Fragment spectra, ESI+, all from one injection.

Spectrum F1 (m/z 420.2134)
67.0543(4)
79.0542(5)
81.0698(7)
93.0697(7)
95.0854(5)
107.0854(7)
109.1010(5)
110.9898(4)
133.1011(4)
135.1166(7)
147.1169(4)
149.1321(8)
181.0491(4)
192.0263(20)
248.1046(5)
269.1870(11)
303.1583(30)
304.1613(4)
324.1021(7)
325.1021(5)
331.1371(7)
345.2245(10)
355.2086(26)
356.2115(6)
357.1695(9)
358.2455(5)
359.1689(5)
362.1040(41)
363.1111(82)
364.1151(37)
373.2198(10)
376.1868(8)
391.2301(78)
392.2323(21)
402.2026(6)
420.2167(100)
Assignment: Best ion formula, uncertain: C24H31NNaO4+. This scan alone may not settle the call. RT 5.5 min.

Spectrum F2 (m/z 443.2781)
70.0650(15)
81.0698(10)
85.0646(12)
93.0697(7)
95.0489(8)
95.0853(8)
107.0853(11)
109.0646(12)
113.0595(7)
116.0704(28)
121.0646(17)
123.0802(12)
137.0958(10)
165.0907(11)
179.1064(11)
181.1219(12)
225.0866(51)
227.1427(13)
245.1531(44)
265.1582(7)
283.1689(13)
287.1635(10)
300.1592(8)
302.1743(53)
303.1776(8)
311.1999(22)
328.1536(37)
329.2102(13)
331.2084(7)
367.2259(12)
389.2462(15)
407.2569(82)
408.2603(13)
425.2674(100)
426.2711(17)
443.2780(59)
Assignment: Losses from the precursor: H2O to 425.2674, 2 H2O to 407.2569, 3 H2O to 389.2462. Small ions: 165.0907 C10H13O2+, 137.0958 C9H13O+, 123.0802 C8H11O+, 121.0646 C8H9O+, 116.0704 C5H10NO2+, 113.0595 C6H9O2+, 109.0646 C7H9O+, 107.0853 C8H11+, 95.0853 C7H11+, 95.0489 C6H7O+, 93.0697 C7H9+, 85.0646 C5H9O+, 81.0698 C6H9+, 70.0650 C4H8N+. No confident formula. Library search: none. RT 5.3 min.

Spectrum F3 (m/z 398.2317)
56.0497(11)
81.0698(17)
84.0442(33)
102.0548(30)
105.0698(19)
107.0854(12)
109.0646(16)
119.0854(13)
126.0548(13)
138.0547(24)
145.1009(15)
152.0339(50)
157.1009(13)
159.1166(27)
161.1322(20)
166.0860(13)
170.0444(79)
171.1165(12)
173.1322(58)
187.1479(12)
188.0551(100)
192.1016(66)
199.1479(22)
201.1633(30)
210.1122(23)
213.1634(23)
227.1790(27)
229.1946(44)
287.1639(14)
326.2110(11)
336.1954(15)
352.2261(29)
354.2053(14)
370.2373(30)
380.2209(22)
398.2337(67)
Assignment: Likely formula C24H31NO4 ([M+H]+, ion C24H32NO4+). Confidence 0.90. RT 5.5 min.
Ranked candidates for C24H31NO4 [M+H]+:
  Altercrasin E, CC=CC1C=C2C=CC3CC(C)CCC3C2(C)C(=O)C12C(=O)NC(C(C)O)C2=O, p=0.15
  CC=CC=CC1C=CC2CC(C)C=CC2C1(C)C(O)=C1C(=O)NC(C(C)O)C1=O (in silico), p=0.10
  something else, p=0.75
Annotated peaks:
  398.2337 = precursor
  380.2209 = C24H30NO3+ (H2O lost)
  370.2373 = C23H32NO3+ (CO lost)
  354.2053 = C22H28NO3+ (C2H4O lost)
  352.2261 = C23H30NO2+ (CH2O2 lost)
  336.1954 = C22H26NO2+ (C2H6O2 lost)
  326.2110 = C21H28NO2+ (C3H4O2 lost)
  287.1639 = C18H23O3+
  229.1946 = C17H25+
  227.1790 = C17H23+
  213.1634 = C16H21+
  210.1122 = C11H16NO3+
  201.1633 = C15H21+
  199.1479 = C15H19+
  192.1016 = C11H14NO2+
  187.1479 = C14H19+
  173.1322 = C13H17+
  171.1165 = C13H15+
  170.0444 = C7H8NO4+
  166.0860 = C9H12NO2+
  161.1322 = C12H17+
  159.1166 = C12H15+
  157.1009 = C12H13+
  152.0339 = C7H6NO3+
  145.1009 = C11H13+
  138.0547 = C7H8NO2+
  126.0548 = C6H8NO2+
  119.0854 = C9H11+
  109.0646 = C7H9O+
  107.0854 = C8H11+
  105.0698 = C8H9+
  102.0548 = C4H8NO2+
  84.0442 = C4H6NO+
  81.0698 = C6H9+
  56.0497 = C3H6N+

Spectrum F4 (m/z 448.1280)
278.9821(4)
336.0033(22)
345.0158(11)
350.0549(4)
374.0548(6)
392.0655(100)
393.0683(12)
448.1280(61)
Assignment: Likely metal adduct ion. Confidence 0.50. RT 5.3 min.

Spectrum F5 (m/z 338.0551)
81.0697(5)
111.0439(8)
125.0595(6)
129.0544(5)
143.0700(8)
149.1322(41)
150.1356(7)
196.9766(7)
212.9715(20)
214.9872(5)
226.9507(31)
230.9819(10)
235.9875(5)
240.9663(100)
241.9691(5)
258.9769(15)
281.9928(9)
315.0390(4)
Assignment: Likely inorganic or metal-containing ion. Confidence 0.80. RT 5.5 min.

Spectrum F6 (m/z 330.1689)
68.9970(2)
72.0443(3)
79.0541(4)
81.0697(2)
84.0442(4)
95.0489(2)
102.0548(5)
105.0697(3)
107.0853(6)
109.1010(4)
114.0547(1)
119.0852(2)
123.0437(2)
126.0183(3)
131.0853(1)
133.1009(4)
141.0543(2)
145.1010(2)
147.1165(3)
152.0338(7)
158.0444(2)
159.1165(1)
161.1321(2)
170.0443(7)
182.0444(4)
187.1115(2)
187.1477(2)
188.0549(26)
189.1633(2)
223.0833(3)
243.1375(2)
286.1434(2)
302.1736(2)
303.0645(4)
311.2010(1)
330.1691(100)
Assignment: Likely formula C19H23NO4 ([M+H]+, ion C19H24NO4+). Confidence 0.82. RT 5.1 min.
Annotated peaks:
  330.1691 = precursor
  302.1736 = C18H24NO3+ (CO lost)
  286.1434 = C17H20NO3+ (C2H4O lost)
  243.1375 = C16H19O2+ (C3H5NO2 lost)
  223.0833 = C11H13NO4+•
  189.1633 = C14H21+
  187.1477 = C14H19+
  187.1115 = C13H15O+
  182.0444 = C8H8NO4+
  170.0443 = C7H8NO4+
  161.1321 = C12H17+
  159.1165 = C12H15+
  158.0444 = C6H8NO4+
  152.0338 = C7H6NO3+
  147.1165 = C11H15+
  145.1010 = C11H13+
  141.0543 = C7H9O3+
  133.1009 = C10H13+
  131.0853 = C10H11+
  126.0183 = C5H4NO3+
  123.0437 = C7H7O2+
  119.0852 = C9H11+
  114.0547 = C5H8NO2+
  109.1010 = C8H13+
  107.0853 = C8H11+
  105.0697 = C8H9+
  102.0548 = C4H8NO2+
  95.0489 = C6H7O+
  84.0442 = C4H6NO+
  81.0697 = C6H9+
  79.0541 = C6H7+
  72.0443 = C3H6NO+
  68.9970 = C3HO2+

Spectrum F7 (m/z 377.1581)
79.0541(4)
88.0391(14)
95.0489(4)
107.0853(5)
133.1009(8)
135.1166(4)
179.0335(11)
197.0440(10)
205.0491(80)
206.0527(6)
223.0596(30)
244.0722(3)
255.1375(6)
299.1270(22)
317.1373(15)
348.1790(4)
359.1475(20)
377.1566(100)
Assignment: Likely formula C20H24O7 ([M+H]+, ion C20H25O7+). Confidence 0.78. RT 5.1 min.
Annotated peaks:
  377.1566 = precursor
  359.1475 = C20H23O6+ (H2O lost)
  317.1373 = C18H21O5+ (C2H4O2 lost)
  299.1270 = C18H19O4+ (C2H6O3 lost)
  255.1375 = C17H19O2+
  223.0596 = C11H11O5+
  205.0491 = C11H9O4+
  197.0440 = C9H9O5+
  179.0335 = C9H7O4+
  135.1166 = C10H15+
  133.1009 = C10H13+
  107.0853 = C8H11+
  95.0489 = C6H7O+
  79.0541 = C6H7+

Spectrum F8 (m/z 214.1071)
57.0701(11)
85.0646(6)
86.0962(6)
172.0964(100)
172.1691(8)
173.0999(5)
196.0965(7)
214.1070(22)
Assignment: Likely formula C10H15NO4 ([M+H]+, ion C10H16NO4+). Confidence 0.71. RT 5.3 min.
Annotated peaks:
  214.1070 = precursor
  196.0965 = C10H14NO3+ (H2O lost)
  172.0964 = C8H14NO3+ (C2H2O lost)
  86.0962 = C5H12N+
  85.0646 = C5H9O+
  57.0701 = C4H9+

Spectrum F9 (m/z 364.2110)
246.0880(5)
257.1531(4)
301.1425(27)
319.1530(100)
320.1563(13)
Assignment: Best ion formula, uncertain: C20H30NO5+. Confidence 0.63. RT 5.6 min.
Annotated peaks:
  319.1530 = C18H23O5+ (C2H7N lost)
  301.1425 = C18H21O4+ (C2H9NO lost)
  257.1531 = C17H21O2+

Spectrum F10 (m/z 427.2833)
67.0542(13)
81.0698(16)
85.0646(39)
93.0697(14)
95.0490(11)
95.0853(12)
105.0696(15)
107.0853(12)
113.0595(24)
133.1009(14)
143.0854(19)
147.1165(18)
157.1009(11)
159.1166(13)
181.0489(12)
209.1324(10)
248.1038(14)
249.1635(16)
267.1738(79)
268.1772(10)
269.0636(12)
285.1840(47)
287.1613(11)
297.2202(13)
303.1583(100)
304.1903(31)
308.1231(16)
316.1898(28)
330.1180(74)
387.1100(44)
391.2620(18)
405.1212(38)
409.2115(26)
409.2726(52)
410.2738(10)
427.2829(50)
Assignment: Best ion formula, uncertain: C27H39O4+. Confidence 0.86. RT 5.5 min.
Annotated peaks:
  427.2829 = precursor
  409.2726 = C27H37O3+ (H2O lost)
  391.2620 = C27H35O2+ (2 H2O lost)
  303.1583 = C18H23O4+
  297.2202 = C21H29O+
  285.1840 = C19H25O2+
  267.1738 = C19H23O+
  249.1635 = C19H21+
  248.1038 = C14H16O4+•
  209.1324 = C16H17+
  181.0489 = C9H9O4+
  159.1166 = C12H15+
  157.1009 = C12H13+
  147.1165 = C11H15+
  143.0854 = C11H11+
  133.1009 = C10H13+
  113.0595 = C6H9O2+
  107.0853 = C8H11+
  105.0696 = C8H9+
  95.0853 = C7H11+
  95.0490 = C6H7O+
  93.0697 = C7H9+
  85.0646 = C5H9O+
  81.0698 = C6H9+
  67.0542 = C5H7+

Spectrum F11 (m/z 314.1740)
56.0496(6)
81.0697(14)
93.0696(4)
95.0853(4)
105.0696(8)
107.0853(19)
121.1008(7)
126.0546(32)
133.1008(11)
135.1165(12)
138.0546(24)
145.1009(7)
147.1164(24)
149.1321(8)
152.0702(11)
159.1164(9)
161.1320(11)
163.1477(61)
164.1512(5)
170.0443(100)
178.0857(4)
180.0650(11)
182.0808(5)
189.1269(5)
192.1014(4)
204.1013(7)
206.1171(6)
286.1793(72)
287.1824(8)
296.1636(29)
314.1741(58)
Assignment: The ion is C19H24NO3+. Confidence 0.95. RT 5.6 min.
Annotated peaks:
  314.1741 = precursor
  296.1636 = C19H22NO2+ (H2O lost)
  286.1793 = C18H24NO2+ (CO lost)
  206.1171 = C12H16NO2+
  204.1013 = C12H14NO2+
  192.1014 = C11H14NO2+
  189.1269 = C13H17O+
  182.0808 = C9H12NO3+
  180.0650 = C9H10NO3+
  178.0857 = C10H12NO2+
  163.1477 = C12H19+
  161.1320 = C12H17+
  159.1164 = C12H15+
  152.0702 = C8H10NO2+
  149.1321 = C11H17+
  147.1164 = C11H15+
  145.1009 = C11H13+
  138.0546 = C7H8NO2+
  135.1165 = C10H15+
  133.1008 = C10H13+
  126.0546 = C6H8NO2+
  121.1008 = C9H13+
  107.0853 = C8H11+
  105.0696 = C8H9+
  95.0853 = C7H11+
  93.0696 = C7H9+
  81.0697 = C6H9+
  56.0496 = C3H6N+

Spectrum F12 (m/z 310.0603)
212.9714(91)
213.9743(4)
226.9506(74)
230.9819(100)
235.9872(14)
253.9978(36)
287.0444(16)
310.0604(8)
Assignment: Likely inorganic or metal-containing ion. Confidence 0.80. RT 5.1 min.

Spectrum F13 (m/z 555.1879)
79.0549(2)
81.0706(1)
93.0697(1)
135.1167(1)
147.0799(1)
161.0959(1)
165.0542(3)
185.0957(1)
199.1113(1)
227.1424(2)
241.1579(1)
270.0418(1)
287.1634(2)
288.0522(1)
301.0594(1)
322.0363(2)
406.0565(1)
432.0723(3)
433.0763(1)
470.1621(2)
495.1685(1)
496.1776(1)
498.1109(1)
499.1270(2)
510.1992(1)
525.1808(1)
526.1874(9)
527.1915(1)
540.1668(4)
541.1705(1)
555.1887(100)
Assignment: Losses from the precursor: C4H8 to 499.1270. Small ions: 135.1167 C10H15+, 93.0697 C7H9+. No confident formula. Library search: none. RT 5.3 min.

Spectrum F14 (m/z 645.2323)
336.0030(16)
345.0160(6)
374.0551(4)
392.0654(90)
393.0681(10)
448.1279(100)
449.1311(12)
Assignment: Best ion formula, uncertain: C33H39O13+. What was isolated is the M+2 isotope of that ion. RT 5.2 min.

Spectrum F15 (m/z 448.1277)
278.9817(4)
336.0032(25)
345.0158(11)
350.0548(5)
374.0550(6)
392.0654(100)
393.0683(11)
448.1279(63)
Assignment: Likely metal adduct ion. Confidence 0.50. RT 5.5 min.

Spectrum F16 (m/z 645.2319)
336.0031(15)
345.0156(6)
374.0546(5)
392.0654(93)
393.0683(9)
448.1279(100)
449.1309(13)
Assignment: Best ion formula, uncertain: C33H39O13+. What was isolated is the M+2 isotope of that ion. RT 5.4 min.

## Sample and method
Source: Alternaria
Mass spectrometer: Q Exactive
Study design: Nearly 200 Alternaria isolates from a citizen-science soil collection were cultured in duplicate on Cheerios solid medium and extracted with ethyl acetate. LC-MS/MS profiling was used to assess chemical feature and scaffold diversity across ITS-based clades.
Extract: ethyl acetate
Material: fungal culture extract
Time: 3 weeks
Method: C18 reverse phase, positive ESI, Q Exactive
Dataset: Chemical and Genetic Fungal Diversity
MassIVE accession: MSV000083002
